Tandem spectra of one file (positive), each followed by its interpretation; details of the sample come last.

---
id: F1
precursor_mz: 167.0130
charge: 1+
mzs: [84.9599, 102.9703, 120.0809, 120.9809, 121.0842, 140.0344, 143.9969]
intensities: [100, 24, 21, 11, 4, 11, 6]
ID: Reads as calcium adduct ion (CaC5H7N2O2+). Observed at 0.7 min.

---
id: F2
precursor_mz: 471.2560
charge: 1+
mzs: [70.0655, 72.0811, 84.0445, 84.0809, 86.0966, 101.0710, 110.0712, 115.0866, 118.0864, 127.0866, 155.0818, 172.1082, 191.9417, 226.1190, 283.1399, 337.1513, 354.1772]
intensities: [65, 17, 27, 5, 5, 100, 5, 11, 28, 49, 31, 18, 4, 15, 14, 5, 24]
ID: Likely formula C20H34N6O7 ([M+H]+, ion C20H35N6O7+). Observed at 0.6 min.
Peak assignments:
  354.1772 C15H24N5O5+
  337.1513 C15H21N4O5+
  283.1399 C12H19N4O4+
  226.1190 C10H16N3O3+
  172.1082 C7H14N3O2+
  155.0818 C7H11N2O2+
  127.0866 C6H11N2O+
  118.0864 C5H12NO2+
  115.0866 C5H11N2O+
  110.0712 C5H8N3+
  101.0710 C4H9N2O+
  86.0966 C5H12N+
  84.0809 C5H10N+
  84.0445 C4H6NO+
  72.0811 C4H10N+
  70.0655 C4H8N+
Possible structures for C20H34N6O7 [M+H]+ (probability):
  CC(NC(=O)C(CCC(N)=O)NC(=O)C1CCCN1C(=O)CN)C(=O)NC(C(=O)O)C(C)C (in silico) (0.12)
  none of these (0.88)

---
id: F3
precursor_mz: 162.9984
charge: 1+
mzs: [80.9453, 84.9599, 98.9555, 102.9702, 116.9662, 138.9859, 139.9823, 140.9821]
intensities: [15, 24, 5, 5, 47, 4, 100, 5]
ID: Likely inorganic or metal-containing ion. Observed at 0.6 min.

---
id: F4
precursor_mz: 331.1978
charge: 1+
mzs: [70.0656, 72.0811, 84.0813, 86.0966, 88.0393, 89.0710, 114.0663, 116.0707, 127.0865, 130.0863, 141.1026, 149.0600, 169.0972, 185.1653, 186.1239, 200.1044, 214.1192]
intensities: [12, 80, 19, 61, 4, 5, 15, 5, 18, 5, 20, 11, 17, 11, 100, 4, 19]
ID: Tentatively Asn-Val-Val, CC(C)C(NC(=O)C(NC(=O)C(N)CC(N)=O)C(C)C)C(=O)O or a related isomer (C14H26N4O5, [M+H]+). Observed at 0.7 min.
Peak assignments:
  214.1192 C9H16N3O3+
  186.1239 C8H16N3O2+
  185.1653 C10H21N2O+
  169.0972 C8H13N2O2+
  149.0600 C9H9O2+
  141.1026 C7H13N2O+
  130.0863 C6H12NO2+
  127.0865 C6H11N2O+
  114.0663 C4H8N3O+
  89.0710 C3H9N2O+
  88.0393 C3H6NO2+
  86.0966 C5H12N+
  84.0813 C5H10N+
  72.0811 C4H10N+
  70.0656 C4H8N+
Possible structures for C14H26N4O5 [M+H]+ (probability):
  Asn-Val-Val, CC(C)C(NC(=O)C(NC(=O)C(N)CC(N)=O)C(C)C)C(=O)O (0.37)
  none of these (0.63)

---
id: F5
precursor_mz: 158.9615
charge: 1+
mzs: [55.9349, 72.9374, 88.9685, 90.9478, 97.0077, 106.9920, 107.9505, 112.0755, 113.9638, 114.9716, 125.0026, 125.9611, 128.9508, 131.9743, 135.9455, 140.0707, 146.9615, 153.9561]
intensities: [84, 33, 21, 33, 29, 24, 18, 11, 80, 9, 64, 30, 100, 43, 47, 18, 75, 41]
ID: Likely inorganic or metal-containing ion. Observed at 0.6 min.

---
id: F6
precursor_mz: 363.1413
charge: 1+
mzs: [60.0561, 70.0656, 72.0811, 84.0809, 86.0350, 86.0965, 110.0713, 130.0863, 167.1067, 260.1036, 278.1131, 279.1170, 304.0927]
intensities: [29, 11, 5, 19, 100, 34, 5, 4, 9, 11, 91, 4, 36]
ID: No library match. No confident formula. By mass alone: 86.0965 C5H12N+, 84.0809 C5H10N+, 70.0656 C4H8N+. Commonly read as 86.0965 (leucine or isoleucine immonium), 84.0809 (lysine or pipecolate immonium), though other structures fit. Observed at 0.6 min.

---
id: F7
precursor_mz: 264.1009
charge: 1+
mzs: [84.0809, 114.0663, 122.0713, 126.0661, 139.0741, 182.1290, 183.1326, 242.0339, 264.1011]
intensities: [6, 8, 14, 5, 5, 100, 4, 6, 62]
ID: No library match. Candidate ion formulas, none certain: C9H18N3O4S+ (83% of fragment height). By mass alone: 122.0713 C6H8N3+, 114.0663 C4H8N3O+, 84.0809 C5H10N+. Observed at 0.6 min.

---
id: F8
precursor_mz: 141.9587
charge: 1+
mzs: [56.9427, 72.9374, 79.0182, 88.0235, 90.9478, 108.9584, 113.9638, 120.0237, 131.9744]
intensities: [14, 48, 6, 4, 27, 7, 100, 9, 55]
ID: Likely inorganic or metal-containing ion. Observed at 0.7 min.

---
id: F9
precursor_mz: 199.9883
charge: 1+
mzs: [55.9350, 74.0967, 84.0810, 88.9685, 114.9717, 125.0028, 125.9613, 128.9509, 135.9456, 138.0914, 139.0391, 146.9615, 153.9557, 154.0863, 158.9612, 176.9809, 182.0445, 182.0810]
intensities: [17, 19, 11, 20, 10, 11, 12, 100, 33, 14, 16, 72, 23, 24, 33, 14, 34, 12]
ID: Likely inorganic or metal-containing ion. Observed at 0.6 min.

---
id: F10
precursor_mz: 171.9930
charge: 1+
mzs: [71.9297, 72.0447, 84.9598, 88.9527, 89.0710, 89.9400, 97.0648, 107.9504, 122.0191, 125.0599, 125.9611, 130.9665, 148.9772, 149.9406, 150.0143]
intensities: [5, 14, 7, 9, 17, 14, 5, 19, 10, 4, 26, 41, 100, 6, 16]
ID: Likely inorganic or metal-containing ion. Observed at 0.7 min.

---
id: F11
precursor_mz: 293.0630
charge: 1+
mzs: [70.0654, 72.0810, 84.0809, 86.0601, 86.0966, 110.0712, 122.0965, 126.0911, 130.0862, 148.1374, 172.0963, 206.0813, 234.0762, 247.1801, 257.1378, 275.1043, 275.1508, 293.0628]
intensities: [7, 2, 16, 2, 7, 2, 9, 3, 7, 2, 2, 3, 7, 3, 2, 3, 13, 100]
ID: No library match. No confident formula. By mass alone: 130.0862 C6H12NO2+, 110.0712 C5H8N3+, 86.0966 C5H12N+, 86.0601 C4H8NO+, 84.0809 C5H10N+, 72.0810 C4H10N+, 70.0654 C4H8N+. Commonly read as 86.0966 (leucine or isoleucine immonium), 84.0809 (lysine or pipecolate immonium), 70.0654 (proline immonium), though other structures fit. Observed at 0.7 min.

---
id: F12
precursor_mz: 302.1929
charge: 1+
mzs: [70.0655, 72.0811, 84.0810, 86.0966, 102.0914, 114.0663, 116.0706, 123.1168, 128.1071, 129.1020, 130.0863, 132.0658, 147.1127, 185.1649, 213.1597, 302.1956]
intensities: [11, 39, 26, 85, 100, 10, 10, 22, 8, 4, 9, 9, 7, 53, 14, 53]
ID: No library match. No confident formula. By mass alone: 123.1168 C9H15+, 102.0914 C5H12NO+, 86.0966 C5H12N+, 84.0810 C5H10N+, 72.0811 C4H10N+, 70.0655 C4H8N+. Commonly read as 86.0966 (leucine or isoleucine immonium), 84.0810 (lysine or pipecolate immonium), though other structures fit. Observed at 0.7 min.

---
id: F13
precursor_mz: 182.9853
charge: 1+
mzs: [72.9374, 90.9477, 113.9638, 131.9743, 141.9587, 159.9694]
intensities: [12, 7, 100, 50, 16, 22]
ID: Likely inorganic or metal-containing ion. Observed at 0.6 min.

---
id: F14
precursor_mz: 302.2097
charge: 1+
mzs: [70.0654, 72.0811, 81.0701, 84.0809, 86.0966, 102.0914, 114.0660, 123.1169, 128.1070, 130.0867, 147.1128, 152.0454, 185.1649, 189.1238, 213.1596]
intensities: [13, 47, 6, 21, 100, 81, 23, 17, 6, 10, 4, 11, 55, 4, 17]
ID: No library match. No confident formula. By mass alone: 130.0867 C6H12NO2+, 128.1070 C7H14NO+, 123.1169 C9H15+, 102.0914 C5H12NO+, 86.0966 C5H12N+, 84.0809 C5H10N+, 81.0701 C6H9+, 72.0811 C4H10N+, 70.0654 C4H8N+. Commonly read as 86.0966 (leucine or isoleucine immonium), 84.0809 (lysine or pipecolate immonium), though other structures fit. Observed at 0.7 min.

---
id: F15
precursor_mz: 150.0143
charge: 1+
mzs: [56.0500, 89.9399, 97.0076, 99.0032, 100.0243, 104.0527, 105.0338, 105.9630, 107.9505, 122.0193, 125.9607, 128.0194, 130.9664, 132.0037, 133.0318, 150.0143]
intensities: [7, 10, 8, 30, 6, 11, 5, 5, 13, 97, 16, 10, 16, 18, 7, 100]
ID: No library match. No confident formula. Precursor loses H2O to 132.0037, CO to 122.0193. Observed at 0.7 min.

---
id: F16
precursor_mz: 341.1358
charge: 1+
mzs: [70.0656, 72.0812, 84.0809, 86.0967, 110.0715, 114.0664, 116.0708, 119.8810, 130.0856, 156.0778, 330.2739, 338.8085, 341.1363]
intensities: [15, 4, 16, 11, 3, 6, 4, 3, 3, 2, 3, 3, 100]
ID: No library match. Candidate ion formulas, none certain: C16H17N6O3+ (82% of fragment height). By mass alone: 116.0708 C5H10NO2+, 114.0664 C4H8N3O+, 110.0715 C5H8N3+, 86.0967 C5H12N+, 84.0809 C5H10N+, 72.0812 C4H10N+, 70.0656 C4H8N+. Commonly read as 110.0715 (histidine immonium), 86.0967 (leucine or isoleucine immonium), 84.0809 (lysine or pipecolate immonium), though other structures fit. Observed at 0.6 min.

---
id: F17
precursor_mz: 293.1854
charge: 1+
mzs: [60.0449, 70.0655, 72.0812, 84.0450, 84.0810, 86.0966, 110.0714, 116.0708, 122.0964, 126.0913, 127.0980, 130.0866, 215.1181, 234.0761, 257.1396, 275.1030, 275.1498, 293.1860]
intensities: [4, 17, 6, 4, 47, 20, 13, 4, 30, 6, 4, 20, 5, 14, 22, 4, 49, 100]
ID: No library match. No confident formula. By mass alone: 130.0866 C6H12NO2+, 127.0980 C5H11N4+, 126.0913 C7H12NO+, 122.0964 C8H12N+, 116.0708 C5H10NO2+, 86.0966 C5H12N+, 84.0810 C5H10N+, 84.0450 C4H6NO+, 72.0812 C4H10N+, 70.0655 C4H8N+, 60.0449 C2H6NO+. Commonly read as 86.0966 (leucine or isoleucine immonium), 84.0810 (lysine or pipecolate immonium), 70.0655 (proline immonium), though other structures fit. Observed at 0.6 min.

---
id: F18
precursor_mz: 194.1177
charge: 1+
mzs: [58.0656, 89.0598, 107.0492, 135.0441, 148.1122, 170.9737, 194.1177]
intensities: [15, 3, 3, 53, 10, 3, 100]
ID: Tentatively (4-carboxyphenyl)methyl-trimethylazanium, C[N+](C)(C)Cc1ccc(C(=O)O)cc1 (C11H16NO2, [M]+). Observed at 0.6 min.
Peak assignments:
  194.1177 C11H16NO2+ (precursor)
  148.1122 C10H14N+
  135.0441 C8H7O2+
  107.0492 C7H7O+
  58.0656 C3H8N+
Possible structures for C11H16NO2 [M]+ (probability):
  (4-carboxyphenyl)methyl-trimethylazanium, C[N+](C)(C)Cc1ccc(C(=O)O)cc1 (0.55)
  (3-carboxyphenyl)methyl-trimethylazanium, C[N+](C)(C)Cc1cccc(C(=O)O)c1 (0.06)
  none of these (0.39)

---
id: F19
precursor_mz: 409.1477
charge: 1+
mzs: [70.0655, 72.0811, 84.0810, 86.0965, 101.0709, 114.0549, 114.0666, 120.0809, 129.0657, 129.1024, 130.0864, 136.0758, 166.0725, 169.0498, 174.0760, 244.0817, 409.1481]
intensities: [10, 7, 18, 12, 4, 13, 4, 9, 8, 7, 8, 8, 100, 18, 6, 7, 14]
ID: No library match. No confident formula. By mass alone: 169.0498 C8H9O4+, 166.0725 C6H8N5O+, 136.0758 C8H10NO+, 130.0864 C6H12NO2+, 129.1024 C6H13N2O+, 129.0657 C5H9N2O2+, 120.0809 C8H10N+, 114.0549 C5H8NO2+, 86.0965 C5H12N+, 84.0810 C5H10N+, 72.0811 C4H10N+, 70.0655 C4H8N+. Commonly read as 84.0810 (lysine or pipecolate immonium), though other structures fit. Observed at 0.6 min.

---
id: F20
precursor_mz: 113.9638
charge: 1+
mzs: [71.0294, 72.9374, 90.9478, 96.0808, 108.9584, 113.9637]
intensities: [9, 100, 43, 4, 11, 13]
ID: Reads as iron adduct ion (FeC2H4NO+). Observed at 0.6 min.

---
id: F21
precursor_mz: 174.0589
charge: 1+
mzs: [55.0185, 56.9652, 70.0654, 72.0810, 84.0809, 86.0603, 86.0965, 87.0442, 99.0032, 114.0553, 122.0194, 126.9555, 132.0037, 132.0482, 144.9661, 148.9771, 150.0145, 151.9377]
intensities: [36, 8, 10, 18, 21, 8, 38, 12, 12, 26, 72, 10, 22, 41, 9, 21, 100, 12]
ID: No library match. No confident formula. Precursor loses C2H2O to 132.0482. By mass alone: 114.0553 C5H8NO2+, 87.0442 C4H7O2+, 86.0965 C5H12N+, 86.0603 C4H8NO+, 84.0809 C5H10N+, 72.0810 C4H10N+, 70.0654 C4H8N+, 55.0185 C3H3O+. Commonly read as 86.0965 (leucine or isoleucine immonium), 84.0809 (lysine or pipecolate immonium), though other structures fit. Observed at 0.7 min.

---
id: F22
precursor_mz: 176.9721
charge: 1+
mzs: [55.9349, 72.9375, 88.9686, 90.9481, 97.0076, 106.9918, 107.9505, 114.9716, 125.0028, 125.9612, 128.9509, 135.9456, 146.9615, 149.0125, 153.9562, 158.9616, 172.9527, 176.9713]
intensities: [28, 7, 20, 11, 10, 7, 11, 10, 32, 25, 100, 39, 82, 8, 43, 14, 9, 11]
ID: Likely inorganic or metal-containing ion. Observed at 0.6 min.

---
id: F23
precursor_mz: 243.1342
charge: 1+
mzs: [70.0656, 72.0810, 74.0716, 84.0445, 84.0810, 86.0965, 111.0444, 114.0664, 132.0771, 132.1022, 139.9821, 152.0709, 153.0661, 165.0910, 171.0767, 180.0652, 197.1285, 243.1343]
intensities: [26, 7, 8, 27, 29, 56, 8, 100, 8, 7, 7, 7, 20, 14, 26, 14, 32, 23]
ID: Likely formula C11H18N2O4 ([M+H]+, ion C11H19N2O4+). Observed at 0.6 min.
Peak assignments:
  243.1343 C11H19N2O4+ (precursor)
  197.1285 C10H17N2O2+
  180.0652 C9H10NO3+
  171.0767 C7H11N2O3+
  165.0910 C10H13O2+
  153.0661 C7H9N2O2+
  152.0709 C8H10NO2+
  132.1022 C6H14NO2+
  111.0444 C6H7O2+
  86.0965 C5H12N+
  84.0810 C5H10N+
  84.0445 C4H6NO+
  72.0810 C4H10N+
  70.0656 C4H8N+

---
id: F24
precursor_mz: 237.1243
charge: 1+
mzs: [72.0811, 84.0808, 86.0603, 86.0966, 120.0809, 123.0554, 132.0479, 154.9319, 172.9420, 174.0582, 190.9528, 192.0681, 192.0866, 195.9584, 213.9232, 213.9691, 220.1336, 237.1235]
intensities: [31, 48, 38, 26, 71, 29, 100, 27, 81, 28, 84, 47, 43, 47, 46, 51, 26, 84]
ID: Composition C12H17N2O3+; not identified further. This scan alone may not settle the call. Much of the strong signal is not assigned to this ion. Observed at 0.6 min.

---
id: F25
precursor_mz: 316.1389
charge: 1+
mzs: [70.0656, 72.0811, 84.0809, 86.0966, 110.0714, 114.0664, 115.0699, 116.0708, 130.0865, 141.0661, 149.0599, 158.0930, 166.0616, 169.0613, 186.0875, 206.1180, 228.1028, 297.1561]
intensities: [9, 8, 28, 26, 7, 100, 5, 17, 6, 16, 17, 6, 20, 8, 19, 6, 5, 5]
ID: Best ion formula, uncertain: C14H22NO7+. Another ion of the same compound would help confirm this. Observed at 0.7 min.
